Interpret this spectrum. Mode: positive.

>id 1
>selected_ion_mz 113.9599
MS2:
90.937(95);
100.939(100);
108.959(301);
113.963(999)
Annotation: Likely inorganic or metal-containing ion. This scan alone may not settle the call. (p = 0.59). Eluted at 125 s.

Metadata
Acquired on: maXis
Study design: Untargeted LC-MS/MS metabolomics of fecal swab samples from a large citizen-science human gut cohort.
Run details: run type: blank
Project: AmericanGut3K dataset
Keywords: Fecal
Repository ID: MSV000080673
